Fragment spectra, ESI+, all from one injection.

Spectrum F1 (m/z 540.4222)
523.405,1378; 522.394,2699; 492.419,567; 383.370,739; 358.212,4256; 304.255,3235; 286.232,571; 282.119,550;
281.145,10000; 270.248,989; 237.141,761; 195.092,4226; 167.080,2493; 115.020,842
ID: Tentative composition C31H58NO6+. This scan alone may not settle the call. Much of the strong signal is not assigned to this ion. tR 1252 s.

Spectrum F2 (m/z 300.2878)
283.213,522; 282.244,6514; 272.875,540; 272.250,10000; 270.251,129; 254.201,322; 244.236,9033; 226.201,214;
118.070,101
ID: Tentative composition C18H38NO2+. Much of the strong signal is not assigned to this ion. tR 1258 s.

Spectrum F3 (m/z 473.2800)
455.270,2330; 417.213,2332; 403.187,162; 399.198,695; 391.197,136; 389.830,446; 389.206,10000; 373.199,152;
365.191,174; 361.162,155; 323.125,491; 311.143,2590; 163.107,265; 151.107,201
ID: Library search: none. Tentative formulas, best first: C30H37N2O3+ (score 0.17, explains 84%). Losses from the precursor: H2O to 455.270. tR 1266 s.

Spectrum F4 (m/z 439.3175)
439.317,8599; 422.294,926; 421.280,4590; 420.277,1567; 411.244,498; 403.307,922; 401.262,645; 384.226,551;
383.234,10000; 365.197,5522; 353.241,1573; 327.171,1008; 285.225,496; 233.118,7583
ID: Tentative composition C29H43O3+. This scan alone may not settle the call. Much of the strong signal is not assigned to this ion. tR 1268 s.

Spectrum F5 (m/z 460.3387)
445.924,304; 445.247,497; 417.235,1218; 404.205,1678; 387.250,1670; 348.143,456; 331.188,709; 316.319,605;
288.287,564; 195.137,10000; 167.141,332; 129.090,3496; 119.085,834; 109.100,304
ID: Tentative composition C28H46NO4+. This scan alone may not settle the call. tR 1268 s.
Chance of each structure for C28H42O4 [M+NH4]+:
CC(C)(C)c1cc(OOc2cc(C(C)(C)C)c(O)c(C(C)(C)C)c2)cc(C(C)(C)C)c1O 15%
other 85%
Peak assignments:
119.085 C9H11+
129.090 C7H13O2+
195.137 C12H19O2+
288.287 C17H38NO2+
331.188 C20H27O4+
387.250 C24H35O4+ (loss of C4H11N)

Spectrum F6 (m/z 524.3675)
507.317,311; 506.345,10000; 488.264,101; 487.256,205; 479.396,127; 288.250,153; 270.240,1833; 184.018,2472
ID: Tentative composition C26H55NO7P+. This scan alone may not settle the call. Much of the strong signal is not assigned to this ion. tR 1272 s.

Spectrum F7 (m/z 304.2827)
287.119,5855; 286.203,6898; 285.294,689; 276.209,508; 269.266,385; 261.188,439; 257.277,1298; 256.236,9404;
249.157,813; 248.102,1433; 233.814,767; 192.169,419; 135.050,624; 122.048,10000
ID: Tentative composition C17H38NO3+. This scan alone may not settle the call. tR 1273 s.

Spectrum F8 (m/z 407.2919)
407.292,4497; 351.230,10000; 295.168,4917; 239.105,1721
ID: Tentative composition C28H39O2+. tR 1274 s.
Chance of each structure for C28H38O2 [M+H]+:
CC(C)(C)c1cc2c(c(-c3c(O)c(C(C)(C)C)cc4c3CCCC4)c1O)CCCC2 26%
CC(C)=CC1=CC(=C2C=C(C(C)(C)C)C(=O)C(C(C)(C)C)=C2)C=C(C(C)(C)C)C1=O 5%
CC(C)C1=CC(=C=C2C=C(C(C)(C)C)C(=O)C(C(C)(C)C)=C2)C=C(C(C)(C)C)C1=O (in silico) 3%
other 66%
Peak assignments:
239.105 C16H15O2+
295.168 C20H23O2+
351.230 C24H31O2+ (loss of C4H8)
407.292 C28H39O2+ precursor

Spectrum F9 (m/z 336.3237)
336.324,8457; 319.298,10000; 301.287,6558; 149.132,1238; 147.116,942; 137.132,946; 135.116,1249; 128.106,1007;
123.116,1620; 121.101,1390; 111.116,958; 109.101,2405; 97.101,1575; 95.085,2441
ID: Ion formula C22H42NO+; adduct and structure open. tR 1276 s.
Peak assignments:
95.085 C7H11+
97.101 C7H13+
109.101 C8H13+
111.116 C8H15+
121.101 C9H13+
123.116 C9H15+
128.106 C7H14NO+
135.116 C10H15+
137.132 C10H17+
147.116 C11H15+
149.132 C11H17+
301.287 C22H37+ (loss of H2O + NH3)
319.298 C22H39O+ (loss of NH3)
336.324 C22H42NO+ precursor

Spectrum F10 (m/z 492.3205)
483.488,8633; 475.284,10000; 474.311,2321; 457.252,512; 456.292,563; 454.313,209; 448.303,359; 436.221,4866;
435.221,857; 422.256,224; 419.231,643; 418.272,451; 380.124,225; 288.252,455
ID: Tentative composition C28H47NO4P+. Another ion of the same compound would help confirm this. tR 1282 s.

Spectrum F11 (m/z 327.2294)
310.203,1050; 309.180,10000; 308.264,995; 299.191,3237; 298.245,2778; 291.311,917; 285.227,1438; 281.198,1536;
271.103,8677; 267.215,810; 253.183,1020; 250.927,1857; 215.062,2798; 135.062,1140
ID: Tentative composition C22H31O2+. This scan alone may not settle the call. Much of the strong signal is not assigned to this ion. tR 1284 s.

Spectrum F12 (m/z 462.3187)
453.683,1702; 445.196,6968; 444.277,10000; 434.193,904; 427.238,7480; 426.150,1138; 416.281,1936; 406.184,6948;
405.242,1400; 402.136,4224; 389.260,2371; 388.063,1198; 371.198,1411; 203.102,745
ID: Tentative composition C27H44NO5+. This scan alone may not settle the call. Much of the strong signal is not assigned to this ion. tR 1289 s.

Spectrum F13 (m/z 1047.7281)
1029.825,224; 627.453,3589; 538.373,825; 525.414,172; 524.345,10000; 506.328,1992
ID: Ion formula C52H109N2O14P2+; adduct and structure open. This scan alone may not settle the call. Much of the strong signal is not assigned to this ion. tR 1296 s.

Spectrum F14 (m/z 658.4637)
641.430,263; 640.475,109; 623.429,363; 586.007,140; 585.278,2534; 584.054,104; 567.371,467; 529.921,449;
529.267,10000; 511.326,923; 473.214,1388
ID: Tentative composition C39H64NO7+. This scan alone may not settle the call. Much of the strong signal is not assigned to this ion. tR 1302 s.

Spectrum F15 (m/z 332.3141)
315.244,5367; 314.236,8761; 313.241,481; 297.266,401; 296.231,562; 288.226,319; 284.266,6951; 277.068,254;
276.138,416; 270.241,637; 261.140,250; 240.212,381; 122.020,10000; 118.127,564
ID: Tentative composition C19H42NO3+. This scan alone may not settle the call. tR 1303 s.

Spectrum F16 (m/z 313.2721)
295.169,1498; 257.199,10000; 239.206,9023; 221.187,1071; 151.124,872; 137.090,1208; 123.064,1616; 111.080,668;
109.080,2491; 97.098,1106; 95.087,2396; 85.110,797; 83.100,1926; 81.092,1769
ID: Ion formula C19H37O3+; adduct and structure open. This scan alone may not settle the call. Much of the strong signal is not assigned to this ion. tR 1306 s.

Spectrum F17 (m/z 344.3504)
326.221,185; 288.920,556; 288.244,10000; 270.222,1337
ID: Tentative composition C21H46NO2+. This scan alone may not settle the call. Much of the strong signal is not assigned to this ion. tR 1309 s.

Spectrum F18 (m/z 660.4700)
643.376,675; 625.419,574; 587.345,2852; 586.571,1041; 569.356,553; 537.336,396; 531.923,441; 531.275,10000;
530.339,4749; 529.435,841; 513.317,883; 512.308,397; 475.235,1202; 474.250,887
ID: Tentative composition C39H64NO7+. The selected precursor is its M+2 isotope peak. tR 1310 s.

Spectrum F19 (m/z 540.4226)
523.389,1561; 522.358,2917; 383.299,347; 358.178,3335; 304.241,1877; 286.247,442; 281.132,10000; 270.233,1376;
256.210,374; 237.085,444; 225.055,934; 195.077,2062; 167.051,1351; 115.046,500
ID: Tentative composition C31H58NO6+. This scan alone may not settle the call. tR 1315 s.

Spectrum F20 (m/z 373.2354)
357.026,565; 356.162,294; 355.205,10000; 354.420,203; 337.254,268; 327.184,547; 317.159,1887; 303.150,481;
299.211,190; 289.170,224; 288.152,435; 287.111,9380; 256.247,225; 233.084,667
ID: Ion formula C23H33O4+; adduct and structure open. This scan alone may not settle the call. Much of the strong signal is not assigned to this ion. tR 1316 s.

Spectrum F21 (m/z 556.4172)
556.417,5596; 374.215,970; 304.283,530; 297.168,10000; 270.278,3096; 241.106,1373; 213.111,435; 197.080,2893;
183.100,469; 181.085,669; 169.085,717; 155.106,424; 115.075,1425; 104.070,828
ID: Tentative composition C31H58NO7+. tR 1321 s.
Peak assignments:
104.070 C4H10NO2+
115.075 C6H11O2+
155.106 C9H15O2+
169.085 C9H13O3+
181.085 C10H13O3+
183.100 C10H15O3+
197.080 C10H13O4+
213.111 C11H17O4+
241.106 C12H17O5+
270.278 C17H36NO+
297.168 C16H25O5+
304.283 C17H38NO3+
374.215 C18H32NO7+
556.417 C31H58NO7+ precursor

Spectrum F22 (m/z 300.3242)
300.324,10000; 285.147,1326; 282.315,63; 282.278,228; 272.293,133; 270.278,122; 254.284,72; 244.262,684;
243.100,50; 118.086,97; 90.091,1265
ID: Ion formula C19H42NO+; adduct and structure open. tR 1324 s.
Peak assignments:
90.091 C4H12NO+
244.262 C15H34NO+ (loss of C4H8)
254.284 C17H36N+ (loss of C2H6O)
270.278 C17H36NO+ (loss of C2H6)
272.293 C17H38NO+ (loss of C2H4)
282.315 C19H40N+ (loss of H2O)
300.324 C19H42NO+ precursor

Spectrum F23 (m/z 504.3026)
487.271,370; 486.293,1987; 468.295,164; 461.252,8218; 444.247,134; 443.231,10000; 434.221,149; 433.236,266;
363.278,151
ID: Ion formula C23H48NNaO7P+; adduct and structure open. This scan alone may not settle the call. tR 1325 s.
Peak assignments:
486.293 C23H46NNaO6P+ (loss of H2O)

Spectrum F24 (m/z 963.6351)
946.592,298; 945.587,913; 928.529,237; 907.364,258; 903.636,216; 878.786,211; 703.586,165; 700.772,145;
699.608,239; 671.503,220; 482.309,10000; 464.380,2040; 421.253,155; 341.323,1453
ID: Tentative composition C46H97N2O14P2+. This scan alone may not settle the call. tR 1328 s.
Peak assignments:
341.323 C25H41+

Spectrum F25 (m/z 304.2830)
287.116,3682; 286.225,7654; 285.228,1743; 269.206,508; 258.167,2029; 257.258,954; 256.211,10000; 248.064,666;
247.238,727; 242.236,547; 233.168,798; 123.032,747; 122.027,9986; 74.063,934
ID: Ion formula C17H38NO3+; adduct and structure open. This scan alone may not settle the call. Much of the strong signal is not assigned to this ion. tR 1339 s.

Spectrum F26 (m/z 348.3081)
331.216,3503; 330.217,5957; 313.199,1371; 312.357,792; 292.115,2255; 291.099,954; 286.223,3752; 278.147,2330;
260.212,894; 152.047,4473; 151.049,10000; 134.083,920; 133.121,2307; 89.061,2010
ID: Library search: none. No formula scored well. Fragments with one fitting formula: 133.121 C7H17O2+, 89.061 C4H9O2+. Possible markers: 89.061 (polyethylene glycol unit). tR 1341 s.

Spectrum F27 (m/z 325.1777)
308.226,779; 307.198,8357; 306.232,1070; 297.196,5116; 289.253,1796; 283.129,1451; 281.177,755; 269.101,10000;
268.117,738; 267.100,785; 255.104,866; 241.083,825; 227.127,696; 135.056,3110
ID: Tentative composition C21H25O3+. This scan alone may not settle the call. Much of the strong signal is not assigned to this ion. tR 1346 s.

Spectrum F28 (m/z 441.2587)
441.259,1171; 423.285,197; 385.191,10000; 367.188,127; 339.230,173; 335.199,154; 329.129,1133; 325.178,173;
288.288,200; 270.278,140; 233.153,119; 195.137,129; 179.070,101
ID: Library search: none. Tentative formulas, best first: C22H37N2O7+ (score 0.11, explains 89%). tR 1346 s.

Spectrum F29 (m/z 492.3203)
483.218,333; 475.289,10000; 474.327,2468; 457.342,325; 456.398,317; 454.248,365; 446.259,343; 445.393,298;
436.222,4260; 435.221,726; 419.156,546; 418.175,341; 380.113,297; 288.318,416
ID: Tentative composition C28H47NO4P+. Another ion of the same compound would help confirm this. tR 1348 s.

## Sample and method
Organism or sample type: Homo sapiens
Mass spectrometer: LTQ Orbitrap Velos
Study design: Lipidomics of human 2B4 cells mock-infected or infected with icSARS-CoV or the icSARS-CoV delta ORF6 mutant at MOI 5. Cells were harvested over a time course from 0 to 72 h post-infection, with replicates per group.
Preparation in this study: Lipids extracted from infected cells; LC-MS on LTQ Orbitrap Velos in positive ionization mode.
Sample: strain: 2B4; dose: MOI 5; time: 12 h post-infection; method: lipidomics, positive ionization, LTQ Orbitrap Velos; treatment: mock infection; material: cells
Dataset: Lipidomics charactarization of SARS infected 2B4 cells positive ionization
